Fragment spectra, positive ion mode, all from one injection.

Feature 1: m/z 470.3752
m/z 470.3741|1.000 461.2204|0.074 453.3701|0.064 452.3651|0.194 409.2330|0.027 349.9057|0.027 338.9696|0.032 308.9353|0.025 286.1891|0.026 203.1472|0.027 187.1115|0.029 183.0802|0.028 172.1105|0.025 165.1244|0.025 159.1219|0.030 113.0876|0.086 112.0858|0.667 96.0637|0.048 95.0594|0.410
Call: Formula candidates: C29H48N3O2+, score 0.44. Fragments with one fitting formula: 112.0858 C5H10N3+, 95.0594 C5H7N2+. Elutes at 5.3 min.

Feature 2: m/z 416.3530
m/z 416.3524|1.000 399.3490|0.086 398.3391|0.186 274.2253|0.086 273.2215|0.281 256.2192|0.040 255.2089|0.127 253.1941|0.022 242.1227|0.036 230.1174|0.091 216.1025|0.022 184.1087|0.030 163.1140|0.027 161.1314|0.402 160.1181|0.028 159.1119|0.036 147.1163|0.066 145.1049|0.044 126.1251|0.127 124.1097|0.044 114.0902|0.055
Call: Mass differences fit H2O to 398.3391. Fragments with one fitting formula: 161.1314 C12H17+, 147.1163 C11H15+. Elutes at 5.0 min.

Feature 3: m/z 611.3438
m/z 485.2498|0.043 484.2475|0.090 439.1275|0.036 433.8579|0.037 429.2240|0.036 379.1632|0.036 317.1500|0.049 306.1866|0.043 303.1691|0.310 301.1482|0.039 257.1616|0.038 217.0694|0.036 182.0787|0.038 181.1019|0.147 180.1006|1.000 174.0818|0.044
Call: Likely formula C33H46N4O7 ([M+H]+, ion C33H47N4O7+). Class: Tetrapyrroles and derivatives. Elutes at 4.5 min.
Peak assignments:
- 317.1500 C22H21O2+
- 303.1691 C17H23N2O3+
- 180.1006 C10H14NO2+

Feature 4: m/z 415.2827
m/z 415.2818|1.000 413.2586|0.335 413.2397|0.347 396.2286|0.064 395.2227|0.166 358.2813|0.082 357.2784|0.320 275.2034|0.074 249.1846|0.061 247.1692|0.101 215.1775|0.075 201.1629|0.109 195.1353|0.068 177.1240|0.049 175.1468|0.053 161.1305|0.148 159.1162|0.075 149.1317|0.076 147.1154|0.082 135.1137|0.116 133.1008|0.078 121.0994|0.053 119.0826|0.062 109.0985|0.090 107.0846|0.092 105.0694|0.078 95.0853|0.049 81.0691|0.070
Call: Fragments with one fitting formula: 161.1305 C12H17+, 159.1162 C12H15+, 149.1317 C11H17+, 147.1154 C11H15+, 133.1008 C10H13+, 121.0994 C9H13+, 107.0846 C8H11+, 105.0694 C8H9+, 95.0853 C7H11+, 81.0691 C6H9+. Elutes at 6.0 min.

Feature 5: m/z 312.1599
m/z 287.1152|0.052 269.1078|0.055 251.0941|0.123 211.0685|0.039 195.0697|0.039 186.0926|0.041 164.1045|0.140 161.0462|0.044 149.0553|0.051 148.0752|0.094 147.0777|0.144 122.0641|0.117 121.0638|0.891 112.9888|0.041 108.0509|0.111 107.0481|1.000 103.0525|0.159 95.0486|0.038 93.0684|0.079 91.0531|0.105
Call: Fragments with one fitting formula: 121.0638 C8H9O+, 103.0525 C8H7+, 93.0684 C7H9+, 91.0531 C7H7+. Elutes at 4.7 min.

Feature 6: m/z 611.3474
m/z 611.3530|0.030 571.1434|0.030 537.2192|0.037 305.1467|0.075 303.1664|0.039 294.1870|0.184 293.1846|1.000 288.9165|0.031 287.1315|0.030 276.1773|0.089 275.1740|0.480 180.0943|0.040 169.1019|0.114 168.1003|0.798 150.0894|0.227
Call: Likely formula C33H46N4O7 ([M+H]+, ion C33H47N4O7+). Class: Tetrapyrroles and derivatives. This scan alone may not settle the call. Elutes at 4.8 min.
Peak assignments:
- 305.1467 C16H21N2O4+
- 293.1846 C16H25N2O3+
- 275.1740 C16H23N2O2+
- 168.1003 C9H14NO2+
- 150.0894 C9H12NO+

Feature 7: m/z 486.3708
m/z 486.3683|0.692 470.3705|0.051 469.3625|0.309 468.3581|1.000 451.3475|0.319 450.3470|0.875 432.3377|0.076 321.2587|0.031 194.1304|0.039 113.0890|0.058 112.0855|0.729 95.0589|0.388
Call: Mass differences fit 2 H2O to 450.3470. Fragments with one fitting formula: 112.0855 C5H10N3+, 95.0589 C5H7N2+. Elutes at 4.9 min.

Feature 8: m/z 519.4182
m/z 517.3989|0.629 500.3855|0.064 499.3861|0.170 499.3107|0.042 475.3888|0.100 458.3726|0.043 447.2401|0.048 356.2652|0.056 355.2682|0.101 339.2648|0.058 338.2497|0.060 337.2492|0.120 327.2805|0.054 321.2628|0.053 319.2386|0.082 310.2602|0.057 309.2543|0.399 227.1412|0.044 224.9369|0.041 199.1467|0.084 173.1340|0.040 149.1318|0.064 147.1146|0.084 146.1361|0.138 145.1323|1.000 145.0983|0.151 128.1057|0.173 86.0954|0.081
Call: Fragments with one fitting formula: 149.1318 C11H17+, 145.1323 C7H17N2O+, 86.0954 C5H12N+. Elutes at 5.3 min.

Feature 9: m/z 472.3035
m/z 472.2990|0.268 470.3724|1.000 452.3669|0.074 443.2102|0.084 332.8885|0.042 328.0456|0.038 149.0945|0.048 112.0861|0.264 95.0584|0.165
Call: Composition C26H43NNaO5+; not identified further. This scan alone may not settle the call. Some main peaks are unassigned, so the spectrum may be mixed. Elutes at 5.3 min.

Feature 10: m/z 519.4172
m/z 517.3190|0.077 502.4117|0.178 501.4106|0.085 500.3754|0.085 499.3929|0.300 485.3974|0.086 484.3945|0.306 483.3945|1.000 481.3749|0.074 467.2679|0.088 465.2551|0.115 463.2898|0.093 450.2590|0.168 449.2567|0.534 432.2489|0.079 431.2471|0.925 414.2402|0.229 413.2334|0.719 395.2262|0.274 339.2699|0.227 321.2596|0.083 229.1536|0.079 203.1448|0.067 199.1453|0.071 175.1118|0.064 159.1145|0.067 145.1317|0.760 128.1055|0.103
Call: Likely formula C31H54N2O4 ([M+H]+, ion C31H55N2O4+). Some main peaks are unassigned, so the spectrum may be mixed. Elutes at 5.6 min.

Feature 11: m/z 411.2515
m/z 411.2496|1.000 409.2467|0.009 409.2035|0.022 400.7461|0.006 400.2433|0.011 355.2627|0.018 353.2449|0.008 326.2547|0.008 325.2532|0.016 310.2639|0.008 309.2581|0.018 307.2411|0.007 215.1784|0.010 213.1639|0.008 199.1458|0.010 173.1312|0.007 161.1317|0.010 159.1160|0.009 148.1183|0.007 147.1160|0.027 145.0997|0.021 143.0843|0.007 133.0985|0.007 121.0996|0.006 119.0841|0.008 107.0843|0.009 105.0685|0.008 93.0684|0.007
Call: Best ion formula, uncertain: C24H36NaO4+. Elutes at 5.7 min.
Peak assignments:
- 353.2449 C24H33O2+
- 307.2411 C23H31+
- 215.1784 C16H23+
- 199.1458 C15H19+
- 173.1312 C13H17+
- 161.1317 C12H17+
- 159.1160 C12H15+
- 147.1160 C11H15+
- 145.0997 C11H13+
- 143.0843 C11H11+
- 121.0996 C9H13+
- 119.0841 C9H11+
- 107.0843 C8H11+
- 105.0685 C8H9+
- 93.0684 C7H9+

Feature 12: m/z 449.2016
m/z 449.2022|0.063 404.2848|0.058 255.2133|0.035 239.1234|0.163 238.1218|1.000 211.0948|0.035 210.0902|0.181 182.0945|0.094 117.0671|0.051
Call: Likely NC(=O)C(CCN1CCC(O)(c2ccc(Cl)cc2)CC1)(c1ccccc1)c1ccccc1 (C27H29ClN2O2, [M+H]+). Class: Benzene and substituted derivatives. Elutes at 4.6 min.
Possible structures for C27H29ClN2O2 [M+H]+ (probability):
- 0.77 NC(=O)C(CCN1CCC(O)(c2ccc(Cl)cc2)CC1)(c1ccccc1)c1ccccc1
- 0.23 none of these
Peak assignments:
- 238.1218 C16H16NO+
- 210.0902 C14H12NO+
- 182.0945 C13H12N+

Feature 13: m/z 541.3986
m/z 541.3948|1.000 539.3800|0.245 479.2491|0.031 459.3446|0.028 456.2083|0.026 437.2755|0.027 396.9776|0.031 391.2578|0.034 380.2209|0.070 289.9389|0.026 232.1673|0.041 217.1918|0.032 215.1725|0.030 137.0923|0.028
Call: Best ion formula, uncertain: C31H54N2NaO4+. This ion alone may not settle the call. Elutes at 5.6 min.

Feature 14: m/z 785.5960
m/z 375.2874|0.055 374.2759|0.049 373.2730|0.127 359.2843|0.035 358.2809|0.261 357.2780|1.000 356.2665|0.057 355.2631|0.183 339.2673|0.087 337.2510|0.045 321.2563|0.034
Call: Composition C48H81O8+; not identified further. This scan alone may not settle the call. Elutes at 6.1 min.

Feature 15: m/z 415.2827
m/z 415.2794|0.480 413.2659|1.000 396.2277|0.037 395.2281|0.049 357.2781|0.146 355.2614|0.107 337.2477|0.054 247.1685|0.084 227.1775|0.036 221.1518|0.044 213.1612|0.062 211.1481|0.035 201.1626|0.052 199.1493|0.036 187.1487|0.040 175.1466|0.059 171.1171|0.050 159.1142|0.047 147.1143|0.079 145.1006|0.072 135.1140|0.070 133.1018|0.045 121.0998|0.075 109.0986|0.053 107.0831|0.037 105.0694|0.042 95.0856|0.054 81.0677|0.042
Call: Composition C24H40NaO4+; not identified further. Elutes at 6.0 min.

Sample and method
Species: Homo sapiens
Instrument: maXis
Preparation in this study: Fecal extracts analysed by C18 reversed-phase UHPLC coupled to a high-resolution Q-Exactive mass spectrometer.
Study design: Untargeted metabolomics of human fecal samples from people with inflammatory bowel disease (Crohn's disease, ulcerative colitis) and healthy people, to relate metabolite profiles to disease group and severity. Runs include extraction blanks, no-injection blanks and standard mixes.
Material: feces
Clinical group: Crohn's disease
Title: IBD Severity Part 2 Human Samples
Keywords: Human, IBD, Fecal, Serum
